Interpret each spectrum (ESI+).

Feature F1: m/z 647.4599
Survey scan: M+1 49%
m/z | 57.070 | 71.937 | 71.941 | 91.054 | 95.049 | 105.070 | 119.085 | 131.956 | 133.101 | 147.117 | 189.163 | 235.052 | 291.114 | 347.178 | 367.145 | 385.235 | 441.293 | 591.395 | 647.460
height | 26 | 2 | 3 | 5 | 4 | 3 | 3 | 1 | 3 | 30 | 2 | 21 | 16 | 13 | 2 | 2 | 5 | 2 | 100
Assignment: Tentatively Irgafos 168, CC(C)(C)c1ccc(OP(Oc2ccc(C(C)(C)C)cc2C(C)(C)C)Oc2ccc(C(C)(C)C)cc2C(C)(C)C)c(C(C)(C)C)c1 (C42H63O3P, [M+H]+). Likely class: Benzene and substituted derivatives. Estimated probability 0.51. Eluted at 1159 s. CE 40.
Chance of each structure for C42H63O3P [M+H]+: Irgafos 168, CC(C)(C)c1ccc(OP(Oc2ccc(C(C)(C)C)cc2C(C)(C)C)Oc2ccc(C(C)(C)C)cc2C(C)(C)C)c(C(C)(C)C)c1 51%; tris(3,5-ditert-butylphenyl) phosphite, CC(C)(C)c1cc(OP(Oc2cc(C(C)(C)C)cc(C(C)(C)C)c2)Oc2cc(C(C)(C)C)cc(C(C)(C)C)c2)cc(C(C)(C)C)c1 7%; not listed 42%
Assigned peaks: 647.460 = C42H64O3P+ precursor; 347.178 = C20H28O3P+; 291.114 = C16H20O3P+; 235.052 = C12H12O3P+; 147.117 = C11H15+; 133.101 = C10H13+; 119.085 = C9H11+; 105.070 = C8H9+; 91.054 = C7H7+; 57.070 = C4H9+

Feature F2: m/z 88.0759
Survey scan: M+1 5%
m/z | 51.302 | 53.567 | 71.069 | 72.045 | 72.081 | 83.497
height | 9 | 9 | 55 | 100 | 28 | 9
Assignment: Ion C4H10NO+, likely [M+H]+ of C4H9NO; structure open. Estimated probability 1.00. Eluted at 1163 s. CE 40.
Chance of each structure for C4H9NO [M+H]+: Dimethylacetamide, CC(=O)N(C)C 19%; Isobutyramide, CC(C)C(N)=O 17%; 1-nitrosobutane, CCCCN=O 9%; Butyramide, CCCC(N)=O 5%; not listed 50%
Assigned peaks: 72.045 = C3H6NO+ (CH4 lost)

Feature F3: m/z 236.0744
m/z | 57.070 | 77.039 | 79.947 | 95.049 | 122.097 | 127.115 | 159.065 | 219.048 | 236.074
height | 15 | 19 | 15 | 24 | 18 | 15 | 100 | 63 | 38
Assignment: Ion formula C12H14NO2S+; adduct and structure open. Another ion of the same compound would help confirm this. Estimated probability 0.98. The spectrum may be mixed. Eluted at 1163 s. CE 40.
Assigned peaks: 236.074 = C12H14NO2S+ precursor; 219.048 = C12H11O2S+ (NH3 lost); 95.049 = C6H7O+; 77.039 = C6H5+; 57.070 = C4H9+

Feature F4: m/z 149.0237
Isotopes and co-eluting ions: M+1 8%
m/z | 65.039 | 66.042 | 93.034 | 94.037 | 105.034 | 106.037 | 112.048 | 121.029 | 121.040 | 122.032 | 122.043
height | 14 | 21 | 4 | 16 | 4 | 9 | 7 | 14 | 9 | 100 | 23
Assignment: Ion formula probably C8H5O3+. Much of the strong signal is not assigned to this ion. Eluted at 1158 s. CE 40.

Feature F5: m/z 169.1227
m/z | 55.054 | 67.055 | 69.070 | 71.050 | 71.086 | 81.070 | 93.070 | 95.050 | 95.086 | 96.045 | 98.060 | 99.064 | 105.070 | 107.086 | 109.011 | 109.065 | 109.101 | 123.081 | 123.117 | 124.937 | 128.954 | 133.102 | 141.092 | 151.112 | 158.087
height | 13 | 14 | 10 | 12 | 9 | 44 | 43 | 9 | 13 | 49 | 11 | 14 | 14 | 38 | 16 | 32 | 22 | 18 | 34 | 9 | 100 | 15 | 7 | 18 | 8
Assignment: Ion C10H17O2+, likely [M+H]+ of C10H16O2; structure open. Estimated probability 0.92. The spectrum may be mixed. Eluted at 1162 s. CE 40.
Assigned peaks: 151.112 = C10H15O+ (H2O lost); 141.092 = C8H13O2+ (C2H4 lost); 133.102 = C10H13+ (2 H2O lost); 123.117 = C9H15+ (CH2O2 lost); 123.081 = C8H11O+ (C2H6O lost); 109.101 = C8H13+ (C2H4O2 lost); 109.065 = C7H9O+ (C3H8O lost); 107.086 = C8H11+ (C2H6O2 lost); 105.070 = C8H9+ (C2H8O2 lost); 95.086 = C7H11+ (C3H6O2 lost); 95.050 = C6H7O+ (C4H10O lost); 93.070 = C7H9+ (C3H8O2 lost); 81.070 = C6H9+ (C4H8O2 lost); 71.086 = C5H11+ (C5H6O2 lost); 71.050 = C4H7O+ (C6H10O lost); 69.070 = C5H9+; 67.055 = C5H7+; 55.054 = C4H7+

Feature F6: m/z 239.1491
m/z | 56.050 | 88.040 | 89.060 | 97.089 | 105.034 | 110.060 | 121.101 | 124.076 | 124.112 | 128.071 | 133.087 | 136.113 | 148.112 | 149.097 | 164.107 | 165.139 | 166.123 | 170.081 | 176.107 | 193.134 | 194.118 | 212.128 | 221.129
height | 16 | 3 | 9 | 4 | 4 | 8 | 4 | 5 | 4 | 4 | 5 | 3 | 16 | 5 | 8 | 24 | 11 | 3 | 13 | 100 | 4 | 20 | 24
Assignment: By mass alone: 166.123 C10H16NO+, 165.139 C10H17N2+, 164.107 C10H14NO+, 110.060 C6H8NO+, 89.060 C4H9O2+, 56.050 C3H6N+. The spectrum may be mixed. Eluted at 1160 s. CE 40.

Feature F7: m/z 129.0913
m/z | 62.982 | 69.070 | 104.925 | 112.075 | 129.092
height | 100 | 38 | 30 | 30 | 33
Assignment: Ion formula C7H13O2+; adduct and structure open. The spectrum may be mixed. Eluted at 1158 s. CE 40.

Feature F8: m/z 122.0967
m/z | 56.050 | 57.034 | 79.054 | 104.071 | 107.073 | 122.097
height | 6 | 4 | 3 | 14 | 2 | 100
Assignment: Ion formula C8H12N+; adduct and structure open. The spectrum may be mixed. Eluted at 1161 s. CE 40.

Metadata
Acquired on: Thermo Q Exactive HF-X Orbitrap
Sample metadata: run type: pooled QC; method: positive ion data-dependent MS/MS; chromatography: HILIC; SeQuant ZIC- pHILIC (150 x 2.1mm,5um); material: Blood (serum)
Project: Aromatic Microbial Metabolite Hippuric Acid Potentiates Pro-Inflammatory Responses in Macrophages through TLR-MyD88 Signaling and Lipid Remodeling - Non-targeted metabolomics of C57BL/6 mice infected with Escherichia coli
